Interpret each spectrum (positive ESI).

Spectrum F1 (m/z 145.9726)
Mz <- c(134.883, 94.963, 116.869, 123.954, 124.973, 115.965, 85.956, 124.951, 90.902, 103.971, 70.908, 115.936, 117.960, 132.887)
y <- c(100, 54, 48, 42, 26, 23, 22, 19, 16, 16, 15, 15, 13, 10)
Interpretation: Reads as inorganic or metal-containing ion. (p = 0.80). Retention 0.0 min.

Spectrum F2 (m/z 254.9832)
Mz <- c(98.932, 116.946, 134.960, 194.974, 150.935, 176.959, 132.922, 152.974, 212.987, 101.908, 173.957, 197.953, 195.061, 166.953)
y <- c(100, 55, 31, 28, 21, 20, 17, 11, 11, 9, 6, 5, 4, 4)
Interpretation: Reads as inorganic or metal-containing ion. (p = 0.80). Retention 0.1 min.

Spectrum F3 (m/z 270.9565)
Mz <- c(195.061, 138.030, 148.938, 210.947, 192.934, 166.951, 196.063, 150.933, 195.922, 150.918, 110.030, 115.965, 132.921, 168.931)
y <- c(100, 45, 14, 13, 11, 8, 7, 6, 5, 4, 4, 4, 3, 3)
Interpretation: Reads as inorganic or metal-containing ion. (p = 0.80). Retention 0.1 min.

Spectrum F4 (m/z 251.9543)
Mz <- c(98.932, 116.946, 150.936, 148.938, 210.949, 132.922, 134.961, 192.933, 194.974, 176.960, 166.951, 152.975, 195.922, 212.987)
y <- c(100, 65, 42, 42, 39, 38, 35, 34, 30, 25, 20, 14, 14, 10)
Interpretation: Reads as inorganic or metal-containing ion. (p = 0.80). Retention 0.2 min.

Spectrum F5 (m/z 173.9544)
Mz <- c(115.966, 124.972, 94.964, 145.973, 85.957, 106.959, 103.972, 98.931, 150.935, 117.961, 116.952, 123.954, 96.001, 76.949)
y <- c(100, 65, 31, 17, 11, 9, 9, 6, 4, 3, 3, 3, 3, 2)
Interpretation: Reads as inorganic or metal-containing ion. (p = 0.80). Retention 0.2 min.

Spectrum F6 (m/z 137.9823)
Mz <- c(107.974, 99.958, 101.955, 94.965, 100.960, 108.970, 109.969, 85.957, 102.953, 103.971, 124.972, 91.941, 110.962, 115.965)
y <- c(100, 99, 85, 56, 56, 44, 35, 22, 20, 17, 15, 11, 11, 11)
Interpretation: Reads as inorganic or metal-containing ion. (p = 0.80). Retention 0.2 min.

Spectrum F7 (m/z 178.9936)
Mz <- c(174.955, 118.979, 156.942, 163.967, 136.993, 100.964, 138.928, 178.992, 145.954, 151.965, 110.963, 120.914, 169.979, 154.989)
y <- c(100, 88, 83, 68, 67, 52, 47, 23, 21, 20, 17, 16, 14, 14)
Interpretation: Reads as inorganic or metal-containing ion. (p = 0.80). Retention 0.2 min.

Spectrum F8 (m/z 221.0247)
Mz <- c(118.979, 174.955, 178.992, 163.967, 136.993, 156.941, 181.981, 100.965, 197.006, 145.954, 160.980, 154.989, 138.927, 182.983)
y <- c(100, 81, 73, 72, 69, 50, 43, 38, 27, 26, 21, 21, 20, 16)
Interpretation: Reads as inorganic or metal-containing ion. (p = 0.80). Retention 0.2 min.

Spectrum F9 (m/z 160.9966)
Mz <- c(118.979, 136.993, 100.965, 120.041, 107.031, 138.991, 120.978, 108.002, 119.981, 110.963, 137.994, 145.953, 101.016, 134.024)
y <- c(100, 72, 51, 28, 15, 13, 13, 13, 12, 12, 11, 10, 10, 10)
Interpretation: Reads as inorganic or metal-containing ion. This scan alone may not settle the call. (p = 0.78). Retention 0.4 min.

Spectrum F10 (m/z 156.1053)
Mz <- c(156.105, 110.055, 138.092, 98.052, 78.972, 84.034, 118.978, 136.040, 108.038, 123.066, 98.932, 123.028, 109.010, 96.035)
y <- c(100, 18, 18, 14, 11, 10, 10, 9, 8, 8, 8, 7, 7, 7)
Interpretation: No annotation. Retention 0.4 min.

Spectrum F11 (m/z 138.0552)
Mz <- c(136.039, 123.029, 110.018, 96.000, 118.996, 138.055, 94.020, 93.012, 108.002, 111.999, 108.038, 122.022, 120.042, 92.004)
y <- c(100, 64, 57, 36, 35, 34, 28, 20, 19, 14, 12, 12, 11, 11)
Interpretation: Ion formula probably C7H8NO2+. This scan alone may not settle the call. Some main peaks are unassigned, so the spectrum may be mixed. Retention 0.5 min.

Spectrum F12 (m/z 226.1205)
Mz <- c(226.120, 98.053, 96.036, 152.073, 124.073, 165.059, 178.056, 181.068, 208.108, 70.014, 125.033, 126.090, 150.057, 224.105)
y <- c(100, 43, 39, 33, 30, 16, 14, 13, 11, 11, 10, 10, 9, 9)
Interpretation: Ion formula probably C10H16N3O3+. Some main peaks are unassigned, so the spectrum may be mixed. Retention 0.6 min.

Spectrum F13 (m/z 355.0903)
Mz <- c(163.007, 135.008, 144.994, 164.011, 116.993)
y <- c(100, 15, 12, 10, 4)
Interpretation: Formula candidates: C16H14F3N2O4+ 0.19. Retention 0.6 min.

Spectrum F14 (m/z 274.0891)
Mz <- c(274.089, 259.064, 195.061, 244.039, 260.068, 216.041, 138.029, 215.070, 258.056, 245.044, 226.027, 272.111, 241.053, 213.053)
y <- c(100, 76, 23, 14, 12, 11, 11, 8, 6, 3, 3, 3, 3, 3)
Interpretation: Formula candidates: C15H13FNO3+ 0.11. Retention 0.7 min.

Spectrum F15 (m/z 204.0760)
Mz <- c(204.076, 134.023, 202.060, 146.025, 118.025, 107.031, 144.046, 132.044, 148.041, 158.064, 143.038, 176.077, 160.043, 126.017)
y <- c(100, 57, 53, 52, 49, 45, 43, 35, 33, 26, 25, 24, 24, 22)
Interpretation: Ion formula probably C10H10N3O2+. The call may need more than this one scan. Some main peaks are unassigned, so the spectrum may be mixed. Retention 0.7 min.

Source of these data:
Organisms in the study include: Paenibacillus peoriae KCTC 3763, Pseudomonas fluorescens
Mass spectrometer: impact HD
Study design: Bacterial strains (Paenibacillus peoriae, Pseudomonas fluorescens and an unknown Paenibacillus) were grown on ground coffee and sampled over a time course of 0 to 7 days. Coffee without inoculum serves as a matrix control.
Preparation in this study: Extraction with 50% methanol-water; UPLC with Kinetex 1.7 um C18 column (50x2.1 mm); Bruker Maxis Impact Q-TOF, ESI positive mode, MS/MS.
Material: ground coffee culture extract
Extract: 50% methanol in water
Time: day 1
Study: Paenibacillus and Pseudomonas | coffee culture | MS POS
